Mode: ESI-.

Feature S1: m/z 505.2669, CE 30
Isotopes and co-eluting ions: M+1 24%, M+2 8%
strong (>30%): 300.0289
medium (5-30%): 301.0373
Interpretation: Best ion formula, uncertain: C24H41O11-. A better scan would help confirm this. Much of the strong signal is not assigned to this ion. Retention time: 4.0 min.

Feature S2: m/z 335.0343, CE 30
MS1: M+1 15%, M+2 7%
strong (>30%): 176.0177 [C9H6NOS-] 189.0256 [C10H7NOS-•] 204.0484 [C11H10NOS-]
medium (5-30%): 116.0501 [C8H6N-] 161.0232 190.0327 [C10H8NOS-] 192.0492 220.0082 [C10H6NO3S-] 220.0439 [C11H10NO2S-] 247.0552 [C12H11N2O2S- loss of C2O4]
Interpretation: Likely formula C14H12N2O6S ([M-H]-, ion C14H11N2O6S-). Estimated probability 0.78. Retention time: 4.0 min.

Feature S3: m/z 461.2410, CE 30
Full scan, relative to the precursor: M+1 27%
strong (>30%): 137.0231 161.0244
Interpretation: Best ion formula, uncertain: C22H37O10-. This ion alone may not settle the call. Retention time: 4.0 min.

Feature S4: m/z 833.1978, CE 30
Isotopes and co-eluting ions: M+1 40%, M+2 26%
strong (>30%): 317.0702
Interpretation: Best ion formula, uncertain: C34H41O24-. A better scan would help confirm this. Retention time: 4.0 min.

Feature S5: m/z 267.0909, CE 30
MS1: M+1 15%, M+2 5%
strong (>30%): 141.1286 [C9H17O-] 187.1338 [C10H19O3- loss of SO3]
medium (5-30%): 185.1173 [C10H17O3- loss of H2O3S] 267.0901 [C10H19O6S- precursor]
Interpretation: Best ion formula, uncertain: C10H19O6S-. A better scan would help confirm this. Estimated probability 0.73. Retention time: 4.1 min.

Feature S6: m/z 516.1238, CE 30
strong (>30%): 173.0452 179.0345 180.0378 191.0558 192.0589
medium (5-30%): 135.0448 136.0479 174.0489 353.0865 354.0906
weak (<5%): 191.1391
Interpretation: Likely 3,4-di-O-caffeoylquinic acid, O=C(C=Cc1ccc(O)c(O)c1)OC1CC(O)(C(=O)O)CC(O)C1OC(=O)C=Cc1ccc(O)c(O)c1 (C25H24O12, [M-H]-). Likely class: Organooxygen compounds. What was isolated is the M+1 isotope of that ion. Estimated probability 0.74. Retention time: 4.1 min.

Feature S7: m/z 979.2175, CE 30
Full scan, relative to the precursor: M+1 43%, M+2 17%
strong (>30%): 353.0882 [C16H17O9-] 515.1205 [C25H23O12-]
Interpretation: Best ion formula, uncertain: C46H43O24-. Estimated probability 0.90. Retention time: 3.9 min.

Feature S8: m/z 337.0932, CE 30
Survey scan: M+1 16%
strong (>30%): 191.0563 [C7H11O6-]
weak (<5%): 127.0390 [C6H7O3-]
Interpretation: Likely O=C(C=Cc1ccc(O)cc1)OC1CC(O)(C(=O)O)CC(O)C1O or a close isomer (C16H18O8, [M-H]-). Estimated probability 0.81. Retention time: 3.7 min.
Chance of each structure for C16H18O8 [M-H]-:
O=C(C=Cc1ccc(O)cc1)OC1CC(O)(C(=O)O)CC(O)C1O 0.28
O=C(C=Cc1ccc(O)cc1)OC1(C(=O)O)CC(O)C(O)C(O)C1 0.13
4-P-Coumaroylquinic acid, O=C(C=Cc1ccc(O)cc1)OC1C(O)CC(O)(C(=O)O)CC1O 0.03
O=C(C=Cc1ccc(O)cc1)OC(=O)C1(O)CC(O)C(O)C(O)C1 0.03
other 0.53

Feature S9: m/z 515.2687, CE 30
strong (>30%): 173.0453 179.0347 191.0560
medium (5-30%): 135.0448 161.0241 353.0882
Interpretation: Likely multiply charged ion. This ion alone may not settle the call. Estimated probability 0.90. The spectrum may be mixed. Retention time: 3.8 min.

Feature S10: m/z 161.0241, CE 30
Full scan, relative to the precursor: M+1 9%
strong (>30%): 132.0218 133.0295 [C8H5O2- loss of CO]
medium (5-30%): 104.0272 [C7H4O-•]
Interpretation: Likely formula C9H6O3 ([M-H]-, ion C9H5O3-). Estimated probability 0.82. Retention time: 4.0 min.

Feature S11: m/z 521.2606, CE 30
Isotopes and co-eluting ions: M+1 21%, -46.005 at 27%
strong (>30%): 113.0239 [C5H5O3-] 161.0440 173.0459 [C7H9O5-]
Interpretation: The ion is C24H41O12-. Estimated probability 0.99. Retention time: 4.1 min.

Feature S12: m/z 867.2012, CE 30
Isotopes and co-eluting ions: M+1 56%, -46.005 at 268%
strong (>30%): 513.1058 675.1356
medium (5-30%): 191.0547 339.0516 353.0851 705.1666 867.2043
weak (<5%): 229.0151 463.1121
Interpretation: Best ion formula, uncertain: C41H39O21-. Retention time: 3.8 min.

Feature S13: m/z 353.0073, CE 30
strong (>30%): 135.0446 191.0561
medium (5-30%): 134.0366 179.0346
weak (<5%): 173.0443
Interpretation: Ranked ion formulas (unconfirmed): C8H11N4O8P2- (score 0.08, explains 93%). The spectrum may be mixed. Retention time: 3.8 min.

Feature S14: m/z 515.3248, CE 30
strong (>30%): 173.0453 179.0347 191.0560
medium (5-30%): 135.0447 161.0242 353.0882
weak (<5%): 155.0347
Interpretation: Ranked ion formulas (unconfirmed): C24H51O9S- (score 0.08, explains 77%). The spectrum may be mixed. Retention time: 3.9 min.

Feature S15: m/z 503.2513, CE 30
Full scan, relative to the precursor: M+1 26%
strong (>30%): 161.0243 [C9H5O3-] 415.2322 [C21H35O8- loss of C3H4O3]
Interpretation: Best ion formula, uncertain: C24H39O11-. Estimated probability 0.65. Retention time: 4.0 min.

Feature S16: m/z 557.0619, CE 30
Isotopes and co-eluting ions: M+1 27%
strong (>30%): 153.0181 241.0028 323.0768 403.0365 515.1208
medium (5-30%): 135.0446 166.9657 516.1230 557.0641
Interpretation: Best ion formula, uncertain: C22H21O15S-. A better scan would help confirm this. Retention time: 3.8 min.

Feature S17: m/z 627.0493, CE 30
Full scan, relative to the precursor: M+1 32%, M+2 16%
strong (>30%): 191.0560 192.9956 [C9H5O3S-] 353.0890 515.1195 [C25H23O12-] 547.0931 [C25H23O12S- loss of SO3]
medium (5-30%): 110.9771 165.0019 [C8H5O2S-] 173.0452 179.0351 [C9H7O4-] 208.9909 [C9H5O4S-] 383.0480 385.0582 627.0466 [C25H23O15S2- precursor]
weak (<5%): 354.2816 516.1230
Interpretation: Likely formula C25H24O15S2 ([M-H]-, ion C25H23O15S2-). Likely class: Organooxygen compounds. Estimated probability 0.82. Retention time: 3.8 min.

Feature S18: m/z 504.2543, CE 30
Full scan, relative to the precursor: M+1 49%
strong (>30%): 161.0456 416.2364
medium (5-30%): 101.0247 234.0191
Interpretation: Best ion formula, uncertain: C24H39O11-. What was isolated is the M+1 isotope of that ion. Retention time: 4.1 min.

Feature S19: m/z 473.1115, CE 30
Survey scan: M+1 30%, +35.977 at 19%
strong (>30%): 173.0451 [C7H9O5-]
medium (5-30%): 137.0240 [C7H5O3-] 311.0768 [C14H15O8-]
Interpretation: [M-H]- of C23H22O11; a weak lead is O=C(C=Cc1ccc(O)c(O)c1)OC1CC(O)(C(=O)O)CC(O)C1OC(=O)c1ccc(O)cc1 or something close to it. Likely class: Organooxygen compounds. Estimated probability 0.51. Retention time: 3.9 min.
Chance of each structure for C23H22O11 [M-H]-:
O=C(C=Cc1ccc(O)c(O)c1)OC1CC(O)(C(=O)O)CC(O)C1OC(=O)c1ccc(O)cc1 0.40
other 0.60

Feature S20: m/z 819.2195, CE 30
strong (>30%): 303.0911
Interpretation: Best ion formula, uncertain: C34H43O23-. A better scan would help confirm this. Retention time: 3.8 min.

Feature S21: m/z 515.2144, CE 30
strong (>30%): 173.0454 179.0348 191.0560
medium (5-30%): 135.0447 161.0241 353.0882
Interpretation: Likely multiply charged ion. This ion alone may not settle the call. Estimated probability 0.90. The spectrum may be mixed. Retention time: 3.8 min.

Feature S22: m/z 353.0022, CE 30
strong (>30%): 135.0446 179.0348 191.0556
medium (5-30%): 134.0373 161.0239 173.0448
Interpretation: Ranked ion formulas (unconfirmed): C11H15O7P2S- (score 0.46, explains 87%). The spectrum may be mixed. Retention time: 3.8 min.

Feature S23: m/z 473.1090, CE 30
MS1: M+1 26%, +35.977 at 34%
strong (>30%): 173.0454 [C7H9O5-]
medium (5-30%): 137.0238 [C7H5O3-] 311.0762 [C14H15O8-]
Interpretation: [M-H]- of C23H22O11; a weak lead is O=C(C=Cc1ccc(O)c(O)c1)OC1CC(O)(C(=O)O)CC(O)C1OC(=O)c1ccc(O)cc1 or something close to it. Likely class: Organooxygen compounds. Estimated probability 0.51. Retention time: 3.9 min.
Chance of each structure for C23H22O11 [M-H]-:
O=C(C=Cc1ccc(O)c(O)c1)OC1CC(O)(C(=O)O)CC(O)C1OC(=O)c1ccc(O)cc1 0.40
other 0.60

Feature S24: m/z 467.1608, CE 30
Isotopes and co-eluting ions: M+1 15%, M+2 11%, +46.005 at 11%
strong (>30%): 467.1610 [C19H31O11S- precursor]
medium (5-30%): 198.9918 [C4H7O7S-] 259.0122 [C6H11O9S-] 353.0880 [C16H17O9-]
weak (<5%): 177.0387 [C10H9OS-] 241.0011 [C6H9O8S-]
Interpretation: Likely formula C19H32O11S ([M-H]-, ion C19H31O11S-). Estimated probability 0.75. Retention time: 3.9 min.
Chance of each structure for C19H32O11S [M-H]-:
CC(C=CC1(O)C(C)CC(=O)CC1(C)C)OC1OC(CO)C(O)C(OS(=O)(=O)O)C1O 0.21
CC(O)C=CC12OC1(C)CC(OC1OC(COS(=O)(=O)O)C(O)C(O)C1O)CC2(C)C (in silico) 0.05
other 0.74

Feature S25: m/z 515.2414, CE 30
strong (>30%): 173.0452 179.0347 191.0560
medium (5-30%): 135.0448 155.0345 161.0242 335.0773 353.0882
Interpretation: Ranked ion formulas (unconfirmed): C25H40O9P- (score 0.56, explains 90%); C27H35N2O8- (score 0.43, explains 88%). If right, neutral C25H41O9P, [M-H]-. If C25H40O9P-: assigned ions: 191.0560 C7H11O6-, 179.0347 C9H7O4-, 173.0452 C7H9O5-, 161.0242 C9H5O3-, 155.0345 C7H7O4-, 135.0448 C8H7O2-. The spectrum may be mixed. Retention time: 3.8 min.

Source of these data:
Organism: Ipomoea batatas
Mass spectrometer: Shimadzu LCMS-9030
Method: reversed-phase C18, negative mode, Shimadzu LCMS-9030 qTOF
Material: leaves
Strain: Blesbok
Extract: 80% methanol
Sample: number: 1; chromatography: Reversed phase; Shim pack Velox C18 (100 x 2.1 mm, 2.7 um)
Project: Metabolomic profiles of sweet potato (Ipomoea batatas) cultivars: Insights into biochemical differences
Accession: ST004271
